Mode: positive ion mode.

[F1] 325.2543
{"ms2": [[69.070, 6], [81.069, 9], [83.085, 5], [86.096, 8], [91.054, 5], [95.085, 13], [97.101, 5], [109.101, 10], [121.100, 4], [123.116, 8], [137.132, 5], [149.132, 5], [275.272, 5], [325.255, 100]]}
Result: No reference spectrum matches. No confident formula. Fragments with one fitting formula: 109.101 C8H13+, 95.085 C7H11+, 81.069 C6H9+. tR 11.0 min.

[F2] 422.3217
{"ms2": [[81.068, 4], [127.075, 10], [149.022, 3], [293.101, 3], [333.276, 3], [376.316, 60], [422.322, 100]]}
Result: Tentative composition C23H45NNaO4+. Another ion of the same compound would help confirm this. (p = 0.56). tR 10.4 min.

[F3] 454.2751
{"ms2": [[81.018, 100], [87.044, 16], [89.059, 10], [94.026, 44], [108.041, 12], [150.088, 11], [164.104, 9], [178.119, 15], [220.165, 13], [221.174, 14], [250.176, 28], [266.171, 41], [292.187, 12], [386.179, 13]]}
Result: Tentative composition C22H41NNaO7+. (p = 0.59). tR 10.7 min.

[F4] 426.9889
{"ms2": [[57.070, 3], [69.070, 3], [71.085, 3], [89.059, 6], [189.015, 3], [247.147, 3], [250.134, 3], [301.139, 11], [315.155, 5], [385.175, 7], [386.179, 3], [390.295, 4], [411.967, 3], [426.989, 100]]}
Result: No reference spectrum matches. No confident formula. Fragments with one fitting formula: 89.059 C4H9O2+, 71.085 C5H11+, 69.070 C5H9+. tR 11.0 min.

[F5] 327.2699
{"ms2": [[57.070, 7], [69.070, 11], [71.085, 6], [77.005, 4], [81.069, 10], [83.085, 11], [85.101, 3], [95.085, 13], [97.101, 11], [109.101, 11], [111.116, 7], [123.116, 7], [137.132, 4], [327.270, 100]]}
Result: Tentative composition C20H39OS+. (p = 0.59). tR 11.3 min.

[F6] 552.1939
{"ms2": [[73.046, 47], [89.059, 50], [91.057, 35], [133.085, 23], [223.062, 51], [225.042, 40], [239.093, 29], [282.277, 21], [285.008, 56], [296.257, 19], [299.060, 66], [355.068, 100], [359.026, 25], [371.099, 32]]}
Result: Reads as siloxane background ion. (p = 0.95). tR 12.4 min.

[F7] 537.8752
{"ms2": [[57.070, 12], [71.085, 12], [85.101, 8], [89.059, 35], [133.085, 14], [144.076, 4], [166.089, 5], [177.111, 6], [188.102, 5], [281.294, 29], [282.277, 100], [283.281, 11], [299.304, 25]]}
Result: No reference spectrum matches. No confident formula. Fragments with one fitting formula: 133.085 C6H13O3+, 89.059 C4H9O2+, 71.085 C5H11+. tR 11.6 min.

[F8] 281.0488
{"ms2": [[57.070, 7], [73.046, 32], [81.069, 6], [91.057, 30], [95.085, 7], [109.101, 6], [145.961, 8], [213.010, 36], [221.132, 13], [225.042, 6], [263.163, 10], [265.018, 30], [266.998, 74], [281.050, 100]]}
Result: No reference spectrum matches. No confident formula. Fragments with one fitting formula: 95.085 C7H11+, 81.069 C6H9+, 57.070 C4H9+. tR 13.1 min.

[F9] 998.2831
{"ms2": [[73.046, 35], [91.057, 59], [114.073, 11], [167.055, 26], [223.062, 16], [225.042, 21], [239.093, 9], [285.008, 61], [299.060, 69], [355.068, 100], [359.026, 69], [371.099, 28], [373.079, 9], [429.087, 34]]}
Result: Reads as siloxane background ion. (p = 0.95). tR 12.1 min.

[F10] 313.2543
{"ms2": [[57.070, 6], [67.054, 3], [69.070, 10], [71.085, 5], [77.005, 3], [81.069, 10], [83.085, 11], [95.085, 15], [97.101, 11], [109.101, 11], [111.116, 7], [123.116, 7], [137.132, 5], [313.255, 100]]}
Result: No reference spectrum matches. Candidate ion formulas, none certain: C19H37OS+, score 0.45. Fragments with one fitting formula: 109.101 C8H13+, 95.085 C7H11+, 83.085 C6H11+. tR 11.0 min.

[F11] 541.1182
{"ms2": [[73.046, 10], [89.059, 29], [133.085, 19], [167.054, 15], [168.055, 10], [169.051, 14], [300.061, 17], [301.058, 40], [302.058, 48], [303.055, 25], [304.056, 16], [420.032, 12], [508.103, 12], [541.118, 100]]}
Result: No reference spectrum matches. No confident formula. Fragments with one fitting formula: 168.055 C10H6N3+, 133.085 C6H13O3+, 89.059 C4H9O2+. tR 13.2 min.

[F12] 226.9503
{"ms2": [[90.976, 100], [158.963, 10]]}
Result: Probably not a sample metabolite as such: salt cluster ion, C3H3O6Na4+. (p = 0.97). tR 13.0 min.

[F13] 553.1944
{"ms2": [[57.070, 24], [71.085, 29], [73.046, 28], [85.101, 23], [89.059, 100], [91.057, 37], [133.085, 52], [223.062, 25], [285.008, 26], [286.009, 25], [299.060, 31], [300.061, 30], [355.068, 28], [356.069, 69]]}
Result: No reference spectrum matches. No confident formula. Fragments with one fitting formula: 133.085 C6H13O3+, 89.059 C4H9O2+, 71.085 C5H11+. tR 12.4 min.

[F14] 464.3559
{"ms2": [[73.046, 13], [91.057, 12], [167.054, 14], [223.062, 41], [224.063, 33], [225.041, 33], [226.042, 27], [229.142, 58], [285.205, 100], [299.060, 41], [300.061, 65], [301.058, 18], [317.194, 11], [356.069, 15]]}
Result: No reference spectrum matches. No confident formula. tR 10.8 min.

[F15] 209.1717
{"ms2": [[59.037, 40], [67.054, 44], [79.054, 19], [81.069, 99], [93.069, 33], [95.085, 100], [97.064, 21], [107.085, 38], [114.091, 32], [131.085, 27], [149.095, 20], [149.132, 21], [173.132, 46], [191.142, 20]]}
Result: The ion is C13H22NO+. The selected precursor is its M+1 isotope peak. (p = 0.95). tR 11.4 min.

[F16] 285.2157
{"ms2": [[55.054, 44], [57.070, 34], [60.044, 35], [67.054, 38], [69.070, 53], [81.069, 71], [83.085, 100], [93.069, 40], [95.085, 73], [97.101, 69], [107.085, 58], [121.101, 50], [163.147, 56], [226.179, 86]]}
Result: Tentative composition C15H29N2O3+. Another ion of the same compound would help confirm this. (p = 0.85). tR 11.4 min.

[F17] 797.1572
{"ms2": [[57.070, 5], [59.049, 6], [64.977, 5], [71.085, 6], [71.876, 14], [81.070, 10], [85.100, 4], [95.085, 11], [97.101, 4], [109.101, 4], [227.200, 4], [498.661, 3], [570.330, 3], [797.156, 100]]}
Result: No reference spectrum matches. No confident formula. Fragments with one fitting formula: 95.085 C7H11+, 81.070 C6H9+, 71.085 C5H11+. tR 12.7 min.

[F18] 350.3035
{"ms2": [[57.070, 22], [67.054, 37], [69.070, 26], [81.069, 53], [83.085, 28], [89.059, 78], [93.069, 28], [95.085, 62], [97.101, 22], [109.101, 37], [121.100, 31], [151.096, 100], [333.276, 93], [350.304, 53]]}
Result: The ion is C22H40NO2+. (p = 0.99). tR 11.5 min.

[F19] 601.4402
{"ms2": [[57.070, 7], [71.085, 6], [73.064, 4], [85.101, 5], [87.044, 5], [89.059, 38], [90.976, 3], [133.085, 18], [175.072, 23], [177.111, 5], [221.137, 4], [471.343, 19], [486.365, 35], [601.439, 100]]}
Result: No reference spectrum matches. No confident formula. Fragments with one fitting formula: 133.085 C6H13O3+, 89.059 C4H9O2+, 57.070 C4H9+. tR 13.2 min.

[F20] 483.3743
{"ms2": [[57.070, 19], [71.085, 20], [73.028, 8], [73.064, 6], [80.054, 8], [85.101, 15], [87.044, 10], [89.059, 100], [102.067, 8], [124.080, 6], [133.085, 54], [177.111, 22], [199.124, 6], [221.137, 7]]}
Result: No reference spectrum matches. No confident formula. Fragments with one fitting formula: 133.085 C6H13O3+, 89.059 C4H9O2+, 71.085 C5H11+. tR 12.2 min.

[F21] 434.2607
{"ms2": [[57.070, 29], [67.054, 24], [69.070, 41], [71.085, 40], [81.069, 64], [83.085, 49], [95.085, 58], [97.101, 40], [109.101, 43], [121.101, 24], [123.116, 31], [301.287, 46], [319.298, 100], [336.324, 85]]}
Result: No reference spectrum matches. No confident formula. Fragments with one fitting formula: 95.085 C7H11+, 83.085 C6H11+, 81.069 C6H9+. tR 11.1 min.

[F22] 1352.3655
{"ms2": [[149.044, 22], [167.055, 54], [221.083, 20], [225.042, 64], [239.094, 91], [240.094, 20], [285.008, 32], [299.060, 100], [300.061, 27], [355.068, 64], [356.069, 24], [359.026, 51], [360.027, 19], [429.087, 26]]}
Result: Reads as siloxane background ion. (p = 0.95). tR 13.2 min.

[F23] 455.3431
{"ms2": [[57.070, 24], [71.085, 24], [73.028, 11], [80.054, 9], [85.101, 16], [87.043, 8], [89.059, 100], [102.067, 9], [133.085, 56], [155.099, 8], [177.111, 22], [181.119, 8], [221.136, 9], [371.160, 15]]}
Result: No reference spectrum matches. No confident formula. Fragments with one fitting formula: 133.085 C6H13O3+, 89.059 C4H9O2+, 57.070 C4H9+. tR 11.1 min.

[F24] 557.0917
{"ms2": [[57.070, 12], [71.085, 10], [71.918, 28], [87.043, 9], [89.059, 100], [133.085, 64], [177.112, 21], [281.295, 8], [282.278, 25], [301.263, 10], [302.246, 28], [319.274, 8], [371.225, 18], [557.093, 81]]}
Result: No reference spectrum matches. No confident formula. Fragments with one fitting formula: 133.085 C6H13O3+, 89.059 C4H9O2+, 57.070 C4H9+. tR 13.2 min.

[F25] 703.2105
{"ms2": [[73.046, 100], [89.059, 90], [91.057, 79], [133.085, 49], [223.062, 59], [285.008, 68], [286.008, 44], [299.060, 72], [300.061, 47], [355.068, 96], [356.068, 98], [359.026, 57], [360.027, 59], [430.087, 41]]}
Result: Reads as siloxane background ion. (p = 0.95). tR 12.2 min.

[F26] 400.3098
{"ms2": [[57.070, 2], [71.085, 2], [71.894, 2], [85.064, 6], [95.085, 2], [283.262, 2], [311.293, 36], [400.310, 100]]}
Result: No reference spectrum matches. No confident formula. Fragments with one fitting formula: 85.064 C5H9O+, 71.085 C5H11+. tR 10.9 min.

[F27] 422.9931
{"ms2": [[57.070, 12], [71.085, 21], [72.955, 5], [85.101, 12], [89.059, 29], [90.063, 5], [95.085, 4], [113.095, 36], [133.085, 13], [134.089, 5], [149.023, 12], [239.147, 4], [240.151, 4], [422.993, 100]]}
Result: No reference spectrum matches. Candidate ion formulas, none certain: C14H17BrClN2O6+, score 0.11. Fragments with one fitting formula: 113.095 C7H13O+, 89.059 C4H9O2+, 71.085 C5H11+. tR 10.9 min.

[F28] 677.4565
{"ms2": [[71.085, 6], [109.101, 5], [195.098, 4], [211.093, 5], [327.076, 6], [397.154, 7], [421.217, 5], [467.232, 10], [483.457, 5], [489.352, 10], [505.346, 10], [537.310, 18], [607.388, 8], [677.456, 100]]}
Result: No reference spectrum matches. No confident formula. Fragments with one fitting formula: 109.101 C8H13+, 71.085 C5H11+. tR 12.0 min.

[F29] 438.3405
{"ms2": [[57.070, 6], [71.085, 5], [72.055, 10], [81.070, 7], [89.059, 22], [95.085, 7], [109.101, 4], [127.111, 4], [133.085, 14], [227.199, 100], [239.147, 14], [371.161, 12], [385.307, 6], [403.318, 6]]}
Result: Likely formula C22H44O7 ([M+NH4]+, ion C22H48NO7+). (p = 0.78). tR 10.4 min.
Possible structures for C22H44O7 [M+NH4]+ (probability): CCCCCCCCCCCC(=O)OCCOCCOCCOCCOCCO, p=0.51 | other, p=0.49

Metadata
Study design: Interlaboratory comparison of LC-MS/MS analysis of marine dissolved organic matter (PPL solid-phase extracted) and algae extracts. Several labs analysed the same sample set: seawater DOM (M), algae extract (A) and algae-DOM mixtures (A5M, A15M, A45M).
Method: laboratory 30
Run type: blank
Data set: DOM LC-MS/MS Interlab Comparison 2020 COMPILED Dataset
